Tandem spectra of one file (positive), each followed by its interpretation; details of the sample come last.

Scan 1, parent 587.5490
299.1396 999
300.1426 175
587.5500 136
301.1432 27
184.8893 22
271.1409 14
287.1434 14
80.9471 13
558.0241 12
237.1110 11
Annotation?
Ion formula C36H72N2NaO2+; adduct and structure open. Another ion of the same compound would help confirm this. Retention time: 568 s.

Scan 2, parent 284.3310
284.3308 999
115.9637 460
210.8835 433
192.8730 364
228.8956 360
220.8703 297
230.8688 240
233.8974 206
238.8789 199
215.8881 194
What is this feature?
Ion formula probably C19H42N+. The call may need more than this one scan. Some main peaks are unassigned, so the spectrum may be mixed. Retention time: 664 s.

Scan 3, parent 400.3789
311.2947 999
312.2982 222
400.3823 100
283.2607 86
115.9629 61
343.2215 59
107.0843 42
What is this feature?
Ion formula C24H50NO3+; adduct and structure open. A better scan would help confirm this. Estimated probability 0.97. Retention time: 493 s.
Possible structures for C24H50NO3 [M]+ (probability): 2-hydroxyethyl-dimethyl-(2-octadecanoyloxyethyl)azanium, CCCCCCCCCCCCCCCCCC(=O)OCC[N+](C)(C)CCO (0.42); none of these (0.58)
Peaks: 311.2947 = C20H39O2+ loss of C4H11NO; 400.3823 = C24H50NO3+ precursor

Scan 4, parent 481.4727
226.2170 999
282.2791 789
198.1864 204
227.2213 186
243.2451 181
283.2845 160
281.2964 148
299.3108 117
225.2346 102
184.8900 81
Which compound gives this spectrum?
Ranked ion formulas (unconfirmed): C30H61N2O2+, score 0.38. Retention time: 632 s.

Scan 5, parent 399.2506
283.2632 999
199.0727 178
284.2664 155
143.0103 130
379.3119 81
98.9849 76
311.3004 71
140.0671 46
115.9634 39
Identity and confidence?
Ion formula probably C18H40O7P+. Some main peaks are unassigned, so the spectrum may be mixed. Retention time: 441 s.

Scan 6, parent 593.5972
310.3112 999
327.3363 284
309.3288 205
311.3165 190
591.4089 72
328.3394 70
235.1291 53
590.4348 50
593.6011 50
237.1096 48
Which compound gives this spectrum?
[M+H]+ of C38H76N2O2; a weak lead is CCCCCCCCCCCCCCCCCC(=O)NCCNC(=O)CCCCCCCCCCCCCCCCC or something close to it. A better scan would help confirm this. Estimated probability 0.60. Retention time: 713 s.
Possible structures for C38H76N2O2 [M+H]+ (probability): CCCCCCCCCCCCCCCCCC(=O)NCCNC(=O)CCCCCCCCCCCCCCCCC (0.60); N-(2-aminoethyl)-N-octadecanoyloctadecanamide, CCCCCCCCCCCCCCCCCC(=O)N(CCN)C(=O)CCCCCCCCCCCCCCCCC (0.03); CC(C)CCCCCCCCCCCCCCC(=O)NCCNC(=O)CCCCCCCCCCCCCCC(C)C (0.03); none of these (0.34)
Peaks: 310.3112 = C20H40NO+; 327.3363 = C20H43N2O+; 593.6011 = C38H77N2O2+ precursor

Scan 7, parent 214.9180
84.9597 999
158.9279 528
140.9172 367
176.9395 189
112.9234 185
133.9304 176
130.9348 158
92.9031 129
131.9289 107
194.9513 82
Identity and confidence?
Likely inorganic or metal-containing ion. Estimated probability 0.80. Retention time: 798 s.

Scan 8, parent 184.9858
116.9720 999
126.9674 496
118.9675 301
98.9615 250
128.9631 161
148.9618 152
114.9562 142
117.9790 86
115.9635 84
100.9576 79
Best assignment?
Likely inorganic or metal-containing ion. Estimated probability 0.80. Retention time: 793 s.

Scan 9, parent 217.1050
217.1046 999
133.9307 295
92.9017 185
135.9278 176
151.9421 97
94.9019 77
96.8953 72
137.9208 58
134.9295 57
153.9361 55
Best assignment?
Likely inorganic or metal-containing ion. Estimated probability 0.80. Retention time: 676 s.

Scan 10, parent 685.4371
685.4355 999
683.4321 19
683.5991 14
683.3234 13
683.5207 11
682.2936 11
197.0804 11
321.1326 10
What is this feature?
Ion formula C42H63NaO4P+; adduct and structure open. Another ion of the same compound would help confirm this. Retention time: 711 s.

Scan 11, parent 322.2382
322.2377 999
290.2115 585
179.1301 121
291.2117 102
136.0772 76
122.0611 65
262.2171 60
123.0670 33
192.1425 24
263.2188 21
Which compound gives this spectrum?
[M+H]+ of C19H31NO3; a weak lead is methyl 12-(5-hydroxy-6-methyl-2-pyridinyl)dodecanoate, COC(=O)CCCCCCCCCCCc1ccc(O)c(C)n1 or something close to it. Estimated probability 0.51. Retention time: 320 s.
Possible structures for C19H31NO3 [M+H]+ (probability): methyl 12-(5-hydroxy-6-methyl-2-pyridinyl)dodecanoate, COC(=O)CCCCCCCCCCCc1ccc(O)c(C)n1 (0.27); none of these (0.73)
Peaks: 179.1301 = C11H17NO+•; 262.2171 = C17H28NO+ loss of C2H4O2; 290.2115 = C18H28NO2+ loss of CH4O; 322.2377 = C19H32NO3+ precursor

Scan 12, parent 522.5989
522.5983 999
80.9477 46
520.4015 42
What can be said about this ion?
Ion formula probably C36H76N+. A better scan would help confirm this. Retention time: 545 s.

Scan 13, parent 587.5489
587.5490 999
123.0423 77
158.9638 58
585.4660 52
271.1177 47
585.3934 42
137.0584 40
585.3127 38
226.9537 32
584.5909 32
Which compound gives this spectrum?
Ion formula C36H72N2NaO2+; adduct and structure open. Another ion of the same compound would help confirm this. Retention time: 777 s.

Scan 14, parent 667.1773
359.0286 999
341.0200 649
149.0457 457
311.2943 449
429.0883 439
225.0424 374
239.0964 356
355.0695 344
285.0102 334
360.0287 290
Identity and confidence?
Likely siloxane background ion. Estimated probability 0.95. Retention time: 605 s.

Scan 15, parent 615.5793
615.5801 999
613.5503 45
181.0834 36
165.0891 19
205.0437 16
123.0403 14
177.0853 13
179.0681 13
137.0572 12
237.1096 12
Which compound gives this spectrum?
Ion formula C38H76N2NaO2+; adduct and structure open. Another ion of the same compound would help confirm this. Retention time: 709 s.

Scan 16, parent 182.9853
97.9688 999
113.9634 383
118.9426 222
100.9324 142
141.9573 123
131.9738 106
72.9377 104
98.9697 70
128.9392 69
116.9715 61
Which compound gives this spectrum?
Likely inorganic or metal-containing ion. Estimated probability 0.80. Retention time: 808 s.

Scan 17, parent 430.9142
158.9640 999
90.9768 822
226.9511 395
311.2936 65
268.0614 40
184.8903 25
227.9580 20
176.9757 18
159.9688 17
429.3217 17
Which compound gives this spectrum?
Probably not a sample metabolite as such: salt cluster ion, C6H6O12Na7+. Estimated probability 0.84. Retention time: 790 s.

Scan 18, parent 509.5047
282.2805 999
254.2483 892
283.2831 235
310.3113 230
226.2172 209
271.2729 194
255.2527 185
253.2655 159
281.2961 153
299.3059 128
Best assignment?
[M+H]+ of C32H64N2O2; a weak lead is N-[2-(tetradecanoylamino)ethyl]hexadecanamide, CCCCCCCCCCCCCCCC(=O)NCCNC(=O)CCCCCCCCCCCCC or something close to it. Estimated probability 0.50. Retention time: 670 s.
Possible structures for C32H64N2O2 [M+H]+ (probability): N-[2-(tetradecanoylamino)ethyl]hexadecanamide, CCCCCCCCCCCCCCCC(=O)NCCNC(=O)CCCCCCCCCCCCC (0.50); none of these (0.50)
Peaks: 226.2172 = C14H28NO+; 254.2483 = C16H32NO+; 271.2729 = C16H35N2O+; 281.2961 = C18H37N2+; 282.2805 = C18H36NO+; 299.3059 = C18H39N2O+; 310.3113 = C20H40NO+ loss of C12H25NO

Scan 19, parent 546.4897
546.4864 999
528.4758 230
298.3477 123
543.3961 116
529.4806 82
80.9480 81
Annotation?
Ion formula probably C35H64NO3+. A better scan would help confirm this. Estimated probability 0.87. Retention time: 564 s.
Peaks: 298.3477 = C20H44N+; 528.4758 = C35H62NO2+ loss of H2O; 546.4864 = C35H64NO3+ precursor

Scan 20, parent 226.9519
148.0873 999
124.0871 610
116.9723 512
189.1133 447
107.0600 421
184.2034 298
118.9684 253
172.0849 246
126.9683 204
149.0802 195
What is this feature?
Likely inorganic or metal-containing ion. A better scan would help confirm this. Estimated probability 0.78. Retention time: 791 s.

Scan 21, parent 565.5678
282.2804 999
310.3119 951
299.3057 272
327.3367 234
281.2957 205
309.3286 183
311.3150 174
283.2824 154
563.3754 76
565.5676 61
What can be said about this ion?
[M+H]+ of C36H72N2O2; a weak lead is N-[2-(hexadecanoylamino)ethyl]octadecanamide, CCCCCCCCCCCCCCCCCC(=O)NCCNC(=O)CCCCCCCCCCCCCCC or something close to it. Estimated probability 0.59. Retention time: 783 s.
Possible structures for C36H72N2O2 [M+H]+ (probability): N-[2-(hexadecanoylamino)ethyl]octadecanamide, CCCCCCCCCCCCCCCCCC(=O)NCCNC(=O)CCCCCCCCCCCCCCC (0.59); none of these (0.41)
Peaks: 281.2957 = C18H37N2+; 282.2804 = C18H36NO+; 299.3057 = C18H39N2O+; 310.3119 = C20H40NO+; 327.3367 = C20H43N2O+; 565.5676 = C36H73N2O2+ precursor

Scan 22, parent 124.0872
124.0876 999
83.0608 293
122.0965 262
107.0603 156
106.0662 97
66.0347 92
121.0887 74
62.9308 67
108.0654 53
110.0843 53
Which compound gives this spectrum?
Ion formula C6H10N3+; adduct and structure open. Retention time: 789 s.

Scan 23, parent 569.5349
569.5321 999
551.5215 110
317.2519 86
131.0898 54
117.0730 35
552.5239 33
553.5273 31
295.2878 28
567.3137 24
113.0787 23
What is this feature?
Neutral losses: H2O to 551.5215. Retention time: 536 s.

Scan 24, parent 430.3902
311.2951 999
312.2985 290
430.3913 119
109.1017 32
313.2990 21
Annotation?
[M]+ of C25H52NO4; a weak lead is bis(2-hydroxyethyl)-methyl-(2-octadecanoyloxyethyl)azanium, CCCCCCCCCCCCCCCCCC(=O)OCC[N+](C)(CCO)CCO or something close to it. Estimated probability 0.62. Retention time: 481 s.
Possible structures (probability): bis(2-hydroxyethyl)-methyl-(2-octadecanoyloxyethyl)azanium, CCCCCCCCCCCCCCCCCC(=O)OCC[N+](C)(CCO)CCO as [M]+ (0.62); 2-(2-prop-2-enoxyethoxy)ethyl octadecanoate, C=CCOCCOCCOC(=O)CCCCCCCCCCCCCCCCC as [M+NH4]+ (0.04); 2-[2-[2-(methylamino)ethoxy]ethoxy]ethyl octadecanoate, CCCCCCCCCCCCCCCCCC(=O)OCCOCCOCCNC as [M+H]+ (0.03); none of these (0.31)
Peaks: 311.2951 = C20H39O2+ loss of C5H13NO2; 430.3913 = C25H52NO4+ precursor

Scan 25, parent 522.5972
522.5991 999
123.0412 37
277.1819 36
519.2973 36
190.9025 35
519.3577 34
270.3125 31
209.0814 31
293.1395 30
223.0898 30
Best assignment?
Ion formula probably C36H76N+. Retention time: 682 s.

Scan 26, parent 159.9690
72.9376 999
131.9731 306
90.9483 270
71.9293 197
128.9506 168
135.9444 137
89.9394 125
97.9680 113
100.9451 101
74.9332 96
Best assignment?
Likely inorganic or metal-containing ion. Estimated probability 0.80. Retention time: 808 s.

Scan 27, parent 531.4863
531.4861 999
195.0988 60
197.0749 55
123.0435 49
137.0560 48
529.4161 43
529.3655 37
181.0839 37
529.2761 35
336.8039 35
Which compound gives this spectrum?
Ion formula C32H64N2NaO2+; adduct and structure open. Another ion of the same compound would help confirm this. Retention time: 671 s.

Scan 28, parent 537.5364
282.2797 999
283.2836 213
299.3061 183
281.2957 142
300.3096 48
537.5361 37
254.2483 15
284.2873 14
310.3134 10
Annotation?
[M+H]+ of C34H68N2O2; a weak lead is N-[2-(hexadecanoylamino)ethyl]hexadecanamide, CCCCCCCCCCCCCCCC(=O)NCCNC(=O)CCCCCCCCCCCCCCC or something close to it. Estimated probability 0.68. Retention time: 717 s.
Possible structures for C34H68N2O2 [M+H]+ (probability): N-[2-(hexadecanoylamino)ethyl]hexadecanamide, CCCCCCCCCCCCCCCC(=O)NCCNC(=O)CCCCCCCCCCCCCCC (0.68); none of these (0.32)
Peaks: 281.2957 = C18H37N2+; 282.2797 = C18H36NO+; 299.3061 = C18H39N2O+; 537.5361 = C34H69N2O2+ precursor

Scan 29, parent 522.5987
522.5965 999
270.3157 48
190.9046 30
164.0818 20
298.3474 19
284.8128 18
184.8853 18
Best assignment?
Ion formula probably C36H76N+. Retention time: 613 s.

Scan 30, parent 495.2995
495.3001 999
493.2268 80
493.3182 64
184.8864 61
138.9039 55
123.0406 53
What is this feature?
Ion formula probably C33H39N2O2+. A better scan would help confirm this. Retention time: 588 s.

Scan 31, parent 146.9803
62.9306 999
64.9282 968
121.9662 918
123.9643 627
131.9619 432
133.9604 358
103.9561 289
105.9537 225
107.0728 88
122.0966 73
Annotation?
Likely inorganic or metal-containing ion. Estimated probability 0.80. Retention time: 789 s.

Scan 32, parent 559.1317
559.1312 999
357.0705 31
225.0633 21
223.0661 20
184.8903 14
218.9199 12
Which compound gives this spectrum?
Likely siloxane background ion. A better scan would help confirm this. Estimated probability 0.93. Retention time: 540 s.

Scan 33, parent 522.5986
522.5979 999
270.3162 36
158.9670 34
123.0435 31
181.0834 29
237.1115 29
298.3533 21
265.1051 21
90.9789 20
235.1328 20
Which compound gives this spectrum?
Ion formula probably C36H76N+. Retention time: 711 s.

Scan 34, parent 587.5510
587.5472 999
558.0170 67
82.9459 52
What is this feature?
Ion formula C36H72N2NaO2+; adduct and structure open. Another ion of the same compound would help confirm this. Retention time: 529 s.

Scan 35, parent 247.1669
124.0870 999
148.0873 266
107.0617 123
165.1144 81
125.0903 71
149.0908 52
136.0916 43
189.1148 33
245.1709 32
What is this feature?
Ion formula probably C12H19N6+. Estimated probability 0.74. Retention time: 788 s.
Peaks: 124.0870 = C6H10N3+ loss of C6H9N3; 148.0873 = C8H10N3+ loss of C4H9N3; 165.1144 = C8H13N4+ loss of C4H6N2

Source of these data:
Organism: Homo sapiens
Acquired on: maXis
Preparation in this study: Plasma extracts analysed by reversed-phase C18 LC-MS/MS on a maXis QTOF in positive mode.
Material: blood plasma
Method: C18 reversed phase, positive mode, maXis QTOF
Title: ONR - Human-Plasma - QTOF
